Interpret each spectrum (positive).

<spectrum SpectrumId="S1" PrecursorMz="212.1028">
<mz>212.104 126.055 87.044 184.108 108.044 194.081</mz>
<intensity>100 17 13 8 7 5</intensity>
<assignment>"C9H14N3O3+ precursor" "C6H8NO2+ (C3H6N2O lost)" "C4H7O2+ (C5H7N3O lost)" "C8H14N3O2+ (CO lost)" "C6H6NO+ (C3H8N2O2 lost)" ""</assignment>
</spectrum>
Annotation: Best ion formula, uncertain: C9H14N3O3+. RT 4.3 min.

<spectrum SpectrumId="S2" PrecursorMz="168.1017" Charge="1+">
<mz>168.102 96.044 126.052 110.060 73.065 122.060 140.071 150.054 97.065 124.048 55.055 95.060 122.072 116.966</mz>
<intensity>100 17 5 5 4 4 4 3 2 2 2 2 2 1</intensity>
<assignment>"C9H14NO2+ precursor" "C5H6NO+ (C4H8O lost)" "" "C6H8NO+ (C3H6O lost)" "C4H9O+ (C5H5NO lost)" "C7H8NO+ (C2H6O lost)" "C7H10NO2+ (C2H4 lost)" "" "C6H9O+ (C3H5NO lost)" "" "C4H7+ (C5H7NO2 lost)" "" "" ""</assignment>
</spectrum>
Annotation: Composition C9H14NO2+; not identified further. This scan alone may not settle the call. RT 4.4 min.
Ranked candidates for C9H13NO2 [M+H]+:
  pyrithyldione, CCC1(CC)C(=O)C=CN=C1O 38%
  none of these 62%

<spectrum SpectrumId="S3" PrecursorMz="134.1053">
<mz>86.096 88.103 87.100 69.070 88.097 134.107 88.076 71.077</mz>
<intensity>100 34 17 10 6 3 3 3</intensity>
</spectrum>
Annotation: Fragments with one fitting formula: 86.096 C5H12N+, 69.070 C5H9+. No confident formula. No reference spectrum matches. RT 4.4 min.

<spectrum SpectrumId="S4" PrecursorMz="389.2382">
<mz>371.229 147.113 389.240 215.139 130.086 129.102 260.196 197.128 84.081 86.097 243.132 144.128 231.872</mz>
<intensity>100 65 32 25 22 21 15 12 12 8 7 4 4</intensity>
<assignment>"C17H31N4O5+ (H2O lost)" "C6H15N2O2+" "C17H33N4O6+ precursor" "C10H19N2O3+ (C7H14N2O3 lost)" "C6H12NO2+" "C6H13N2O+" "C12H26N3O3+ (C5H7NO3 lost)" "C10H17N2O2+ (C7H16N2O4 lost)" "C5H10N+" "C5H12N+" "" "" ""</assignment>
</spectrum>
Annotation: Ion C17H33N4O6+, likely [M+H]+ of C17H32N4O6; structure open. Likely class: Polypeptides. RT 4.5 min.
Ranked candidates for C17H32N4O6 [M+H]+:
  glutamylleucyllysine, CC(C)CC(NC(=O)C(N)CCC(=O)O)C(=O)NC(CCCCN)C(=O)O 8%
  glutamylisoleucyllysine, CCC(C)C(NC(=O)C(N)CCC(=O)O)C(=O)NC(CCCCN)C(=O)O 3%
  none of these 89%

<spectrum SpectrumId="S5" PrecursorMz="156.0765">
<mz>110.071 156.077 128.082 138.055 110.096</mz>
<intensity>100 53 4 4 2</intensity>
<assignment>"C5H8N3+ histidine immonium" "C6H10N3O2+ precursor" "" "" ""</assignment>
</spectrum>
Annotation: Likely histidine, NC(Cc1c[nH]cn1)C(=O)O (C6H9N3O2, [M+H]+). RT 4.3 min.
Ranked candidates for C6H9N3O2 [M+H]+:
  histidine, NC(Cc1c[nH]cn1)C(=O)O 75%
  none of these 25%

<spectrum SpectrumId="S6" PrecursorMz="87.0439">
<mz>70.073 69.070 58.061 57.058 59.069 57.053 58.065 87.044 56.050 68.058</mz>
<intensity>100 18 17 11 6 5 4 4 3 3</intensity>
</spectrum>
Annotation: Composition C4H7O2+; not identified further. Possibly formed in the source. Some main peaks are unassigned, so the spectrum may be mixed. RT 4.5 min.

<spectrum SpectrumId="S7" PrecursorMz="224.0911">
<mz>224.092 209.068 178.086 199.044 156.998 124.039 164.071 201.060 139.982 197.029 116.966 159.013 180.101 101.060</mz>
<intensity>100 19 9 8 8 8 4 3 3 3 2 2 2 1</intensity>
<assignment>"C11H14NO4+ precursor" "C10H11NO4+•" "C10H12NO2+ (CH2O2 lost)" "" "" "C6H6NO2+ (C5H8O2 lost)" "C9H10NO2+ (C2H4O2 lost)" "" "" "" "" "" "C10H14NO2+ (CO2 lost)" "C5H9O2+ (C6H5NO2 lost)"</assignment>
</spectrum>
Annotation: Best ion formula, uncertain: C11H14NO4+. RT 4.5 min.

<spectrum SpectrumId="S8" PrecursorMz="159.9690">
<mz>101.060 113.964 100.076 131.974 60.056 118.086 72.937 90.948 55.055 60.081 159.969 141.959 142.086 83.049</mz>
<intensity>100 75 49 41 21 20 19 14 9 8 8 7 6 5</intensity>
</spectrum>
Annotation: Reads as inorganic or metal-containing ion. RT 4.3 min.

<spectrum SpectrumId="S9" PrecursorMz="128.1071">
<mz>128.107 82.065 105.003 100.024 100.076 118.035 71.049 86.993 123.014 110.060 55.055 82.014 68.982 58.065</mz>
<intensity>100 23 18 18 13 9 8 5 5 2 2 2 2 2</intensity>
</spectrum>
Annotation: Composition C7H14NO+; not identified further. RT 4.3 min.

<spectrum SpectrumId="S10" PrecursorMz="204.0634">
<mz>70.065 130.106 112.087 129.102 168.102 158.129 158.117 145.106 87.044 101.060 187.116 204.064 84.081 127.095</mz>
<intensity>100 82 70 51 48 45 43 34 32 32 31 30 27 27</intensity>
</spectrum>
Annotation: Composition C9H11NNaO3+; not identified further. This scan alone may not settle the call. RT 4.4 min.

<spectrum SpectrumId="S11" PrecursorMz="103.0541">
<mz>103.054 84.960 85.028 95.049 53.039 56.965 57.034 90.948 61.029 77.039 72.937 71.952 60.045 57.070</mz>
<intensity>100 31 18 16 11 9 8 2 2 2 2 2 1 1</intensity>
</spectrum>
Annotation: Composition C8H7+; not identified further. Another ion of the same compound would help confirm this. RT 4.3 min.

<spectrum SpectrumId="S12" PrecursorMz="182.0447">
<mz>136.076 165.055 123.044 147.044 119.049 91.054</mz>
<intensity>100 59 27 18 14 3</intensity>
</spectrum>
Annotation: Best ion formula, uncertain: C8H8NO4+. Another ion of the same compound would help confirm this. Some main peaks are unassigned, so the spectrum may be mixed. RT 4.5 min.

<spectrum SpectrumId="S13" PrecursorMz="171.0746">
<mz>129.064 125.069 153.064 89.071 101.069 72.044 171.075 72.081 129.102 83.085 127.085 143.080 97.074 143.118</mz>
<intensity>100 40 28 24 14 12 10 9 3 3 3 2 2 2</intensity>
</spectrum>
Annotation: Losses from the precursor: H2O to 153.064, C2H2O to 129.064, CH2O2 to 125.069. Fragments with one fitting formula: 89.071 C3H9N2O+, 72.081 C4H10N+, 72.044 C3H6NO+. No confident formula. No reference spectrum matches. RT 4.3 min.

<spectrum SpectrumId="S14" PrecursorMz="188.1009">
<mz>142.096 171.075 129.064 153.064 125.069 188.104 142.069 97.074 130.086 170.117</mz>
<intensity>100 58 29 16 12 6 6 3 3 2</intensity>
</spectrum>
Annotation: Losses from the precursor: NH3 to 171.075, H2O + NH3 to 153.064, CH2O2 to 142.096. No confident formula. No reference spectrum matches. RT 4.3 min.

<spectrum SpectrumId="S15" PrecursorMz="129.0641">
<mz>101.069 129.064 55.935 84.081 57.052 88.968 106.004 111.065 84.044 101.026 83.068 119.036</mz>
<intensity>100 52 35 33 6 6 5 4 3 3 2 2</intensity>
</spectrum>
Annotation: Losses from the precursor: CO to 101.069. No confident formula. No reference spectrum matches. RT 4.4 min.

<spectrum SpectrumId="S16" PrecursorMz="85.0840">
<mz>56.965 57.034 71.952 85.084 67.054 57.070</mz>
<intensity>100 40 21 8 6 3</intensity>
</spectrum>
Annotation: Best ion formula, uncertain: C5H10N+. What was isolated is the M+1 isotope of that ion. RT 4.4 min.

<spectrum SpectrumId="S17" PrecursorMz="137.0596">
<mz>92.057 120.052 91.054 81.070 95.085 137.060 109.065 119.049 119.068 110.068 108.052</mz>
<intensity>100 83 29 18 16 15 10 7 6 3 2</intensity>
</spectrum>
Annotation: Ion C8H9O2+, likely [M+H]+ of C8H8O2; structure open. Some main peaks are unassigned, so the spectrum may be mixed. RT 4.3 min.

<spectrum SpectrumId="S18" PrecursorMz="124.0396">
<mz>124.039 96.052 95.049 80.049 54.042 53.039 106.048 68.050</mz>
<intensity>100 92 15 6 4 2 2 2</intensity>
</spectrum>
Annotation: Fragments with one fitting formula: 80.049 C5H6N+. No confident formula. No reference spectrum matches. RT 4.5 min.

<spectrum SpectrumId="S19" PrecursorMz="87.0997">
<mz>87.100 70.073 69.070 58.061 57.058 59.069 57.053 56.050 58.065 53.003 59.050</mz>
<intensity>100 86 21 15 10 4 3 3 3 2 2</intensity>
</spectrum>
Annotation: Composition C5H12N+; not identified further. What was isolated is the M+1 isotope of that ion. RT 4.3 min.

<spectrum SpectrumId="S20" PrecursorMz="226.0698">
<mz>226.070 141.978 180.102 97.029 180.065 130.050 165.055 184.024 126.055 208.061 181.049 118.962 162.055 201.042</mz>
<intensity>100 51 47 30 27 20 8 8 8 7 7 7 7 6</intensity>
<assignment>"C10H12NO5+ precursor" "C4NO5+ (C6H12 lost)" "" "C5H5O2+ (C5H7NO3 lost)" "C9H10NO3+ (CH2O2 lost)" "C5H8NO3+ (C5H4O2 lost)" "C9H9O3+ (CH3NO2 lost)" "C7H6NO5+ (C3H6 lost)" "C6H8NO2+ (C4H4O3 lost)" "" "C9H9O4+ (CH3NO lost)" "" "C9H8NO2+ (CH2O2 + H2O lost)" ""</assignment>
</spectrum>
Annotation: Ion C10H12NO5+, likely [M+H]+ of C10H11NO5; structure open. Likely class: Carboxylic acids and derivatives. RT 4.5 min.

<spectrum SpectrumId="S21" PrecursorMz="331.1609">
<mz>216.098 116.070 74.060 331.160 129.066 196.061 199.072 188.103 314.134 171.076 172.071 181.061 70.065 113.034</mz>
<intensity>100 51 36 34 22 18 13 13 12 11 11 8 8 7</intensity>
<assignment>"C8H14N3O4+ (C5H9NO2 lost)" "C5H10NO2+" "C3H8NO+" "C13H23N4O6+ precursor" "C5H9N2O2+" "C9H10NO4+ (C4H13N3O2 lost)" "C8H11N2O4+ (C5H12N2O2 lost)" "C7H14N3O3+ (C6H9NO3 lost)" "C13H20N3O6+ (NH3 lost)" "C7H11N2O3+ (C6H12N2O3 lost)" "C6H10N3O3+ (C7H13NO3 lost)" "C8H9N2O3+ (C5H14N2O3 lost)" "C4H8N+" "C4H5N2O2+"</assignment>
</spectrum>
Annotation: Tentatively Thr-Asn-Pro, CC(O)C(N)C(=O)NC(CC(N)=O)C(=O)N1CCCC1C(=O)O or a related isomer (C13H22N4O6, [M+H]+). Likely class: Polypeptides. RT 4.4 min.
Ranked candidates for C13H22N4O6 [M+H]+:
  Thr-Asn-Pro, CC(O)C(N)C(=O)NC(CC(N)=O)C(=O)N1CCCC1C(=O)O 45%
  none of these 55%

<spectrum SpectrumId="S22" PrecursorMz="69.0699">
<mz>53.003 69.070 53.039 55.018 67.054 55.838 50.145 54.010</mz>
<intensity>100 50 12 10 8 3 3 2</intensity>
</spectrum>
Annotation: Best ion formula, uncertain: C5H9+. RT 4.4 min.

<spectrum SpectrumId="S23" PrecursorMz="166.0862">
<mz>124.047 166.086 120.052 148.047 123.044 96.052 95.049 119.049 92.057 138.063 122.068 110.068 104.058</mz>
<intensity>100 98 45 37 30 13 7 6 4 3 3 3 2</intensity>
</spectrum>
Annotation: Composition C9H12NO2+; not identified further. Some main peaks are unassigned, so the spectrum may be mixed. RT 4.4 min.

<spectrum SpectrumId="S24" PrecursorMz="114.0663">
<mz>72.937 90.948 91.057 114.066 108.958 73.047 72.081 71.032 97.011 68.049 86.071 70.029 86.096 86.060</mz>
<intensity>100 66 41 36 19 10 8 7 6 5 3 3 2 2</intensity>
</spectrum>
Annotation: Composition C4H8N3O+; not identified further. This scan alone may not settle the call. Some main peaks are unassigned, so the spectrum may be mixed. RT 4.5 min.

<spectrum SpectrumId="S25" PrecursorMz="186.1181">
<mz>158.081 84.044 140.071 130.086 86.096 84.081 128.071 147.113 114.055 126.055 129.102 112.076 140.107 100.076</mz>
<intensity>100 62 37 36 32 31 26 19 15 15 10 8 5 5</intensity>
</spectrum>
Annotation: No confident formula. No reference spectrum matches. RT 4.5 min.

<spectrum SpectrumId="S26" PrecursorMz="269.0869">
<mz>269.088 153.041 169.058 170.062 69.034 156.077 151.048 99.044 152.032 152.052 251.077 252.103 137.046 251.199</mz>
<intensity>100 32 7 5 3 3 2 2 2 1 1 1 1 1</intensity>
<assignment>"C10H13N4O5+ precursor" "C5H5N4O2+ (C5H8O3 lost)" "" "" "C4H5O+" "C6H10N3O2+ (C4H3NO3 lost)" "" "C5H7O2+ (C5H6N4O3 lost)" "" "" "" "" "" ""</assignment>
</spectrum>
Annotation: Ion C10H13N4O5+, likely [M+H]+ of C10H12N4O5; structure open. RT 4.5 min.

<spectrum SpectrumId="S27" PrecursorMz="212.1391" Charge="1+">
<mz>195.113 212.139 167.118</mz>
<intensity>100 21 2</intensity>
<assignment>"C10H15N2O2+ (NH3 lost)" "C10H18N3O2+ precursor" ""</assignment>
</spectrum>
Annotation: Ion C10H18N3O2+, likely [M+H]+ of C10H17N3O2; structure open. RT 4.5 min.

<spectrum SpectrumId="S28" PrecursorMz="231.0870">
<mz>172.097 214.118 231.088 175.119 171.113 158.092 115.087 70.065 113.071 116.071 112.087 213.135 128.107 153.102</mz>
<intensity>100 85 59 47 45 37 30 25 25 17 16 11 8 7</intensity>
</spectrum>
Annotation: Fragments with one fitting formula: 153.102 C8H13N2O+, 115.087 C5H11N2O+, 113.071 C5H9N2O+, 112.087 C5H10N3+, 70.065 C4H8N+. No confident formula. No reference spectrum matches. RT 4.5 min.

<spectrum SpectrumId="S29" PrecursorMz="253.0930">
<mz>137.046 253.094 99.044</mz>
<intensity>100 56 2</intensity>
<assignment>"C5H5N4O+ (C5H8O3 lost)" "C10H13N4O4+ precursor" ""</assignment>
</spectrum>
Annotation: Tentatively Deoxyinosine, O=c1[nH]cnc2c1ncn2C1CC(O)C(CO)O1 or a related isomer (C10H12N4O4, [M+H]+). RT 4.5 min.
Ranked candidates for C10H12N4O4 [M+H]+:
  Deoxyinosine, O=c1[nH]cnc2c1ncn2C1CC(O)C(CO)O1 18%
  O=c1[nH]cnc2c1ncn2C1COC(CO)C1O 3%
  none of these 79%

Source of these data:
Species: Homo sapiens
Preparation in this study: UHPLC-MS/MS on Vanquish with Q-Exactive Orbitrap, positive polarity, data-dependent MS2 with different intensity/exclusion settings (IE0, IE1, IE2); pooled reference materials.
Sample metadata: extract: wet; material: stool; treatment: omnivore diet; method: LC-MS/MS positive, data-dependent MS2 setting IE1
Study: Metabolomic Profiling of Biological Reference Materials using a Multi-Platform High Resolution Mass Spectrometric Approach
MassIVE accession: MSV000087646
